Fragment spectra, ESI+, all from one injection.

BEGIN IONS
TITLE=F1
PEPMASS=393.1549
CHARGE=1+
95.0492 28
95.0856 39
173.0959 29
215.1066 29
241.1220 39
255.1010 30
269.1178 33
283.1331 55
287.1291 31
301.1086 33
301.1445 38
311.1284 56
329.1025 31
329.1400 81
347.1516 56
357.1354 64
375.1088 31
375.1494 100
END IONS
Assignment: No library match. No formula scored well. Precursor loses CH2O2 + H2O to 329.1400. Small ions: 95.0856 C7H11+, 95.0492 C6H7O+. Retention time: 4.2 min.

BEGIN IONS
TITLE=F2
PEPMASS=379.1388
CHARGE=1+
199.1117 34 C14H15O+ (loss of C5H8O7)
211.1119 31 C15H15O+ (loss of C4H8O7)
227.1065 39 C15H15O2+ (loss of C4H8O6)
241.1223 37 C16H17O2+ (loss of C3H6O6)
255.1012 33 C16H15O3+ (loss of C3H8O5)
269.1174 45 C17H17O3+ (loss of C2H6O5)
273.1128 35 C16H17O4+ (loss of C3H6O4)
287.1285 53 C17H19O4+ (loss of C2H4O4)
297.1131 48 C18H17O4+ (loss of CH6O4)
297.1490 34
315.1236 76 C18H19O5+ (loss of CH2O2 + H2O)
315.1603 36
333.1350 59
343.1190 48
343.1564 41
361.1315 94
361.1717 65
379.1437 100
END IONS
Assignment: The ion is C19H23O8+. Retention time: 4.2 min.

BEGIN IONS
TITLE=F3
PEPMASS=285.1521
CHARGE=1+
91.0544 8 C7H7+ (loss of C8H18O3S)
93.0700 10 C7H9+ (loss of C8H16O3S)
97.0648 9 C6H9O+ (loss of C9H16O2S)
107.0856 8 C8H11+ (loss of C7H14O3S)
119.0857 21 C9H11+ (loss of C6H14O3S)
123.0806 9 C8H11O+ (loss of C7H14O2S)
133.1012 9 C10H13+ (loss of C5H12O3S)
161.0962 10 C11H13O+ (loss of C4H12O2S)
179.1064 8 C11H15O2+ (loss of C4H10OS)
193.0862 9 C11H13O3+ (loss of C4H12S)
203.1068 13 C13H15O2+ (loss of C2H10OS)
207.1019 10 C12H15O3+ (loss of C3H10S)
221.1170 15 C13H17O3+ (loss of C2H8S)
225.1309 13 C13H21OS+ (loss of C2H4O2)
239.9843 10
249.1119 14
267.1225 12
285.1528 100 C15H25O3S+ precursor
END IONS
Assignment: Best ion formula, uncertain: C15H25O3S+. This scan alone may not settle the call. Retention time: 4.2 min.

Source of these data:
Source given for the study: environmental samples
Mass spectrometer: Q Exactive
Preparation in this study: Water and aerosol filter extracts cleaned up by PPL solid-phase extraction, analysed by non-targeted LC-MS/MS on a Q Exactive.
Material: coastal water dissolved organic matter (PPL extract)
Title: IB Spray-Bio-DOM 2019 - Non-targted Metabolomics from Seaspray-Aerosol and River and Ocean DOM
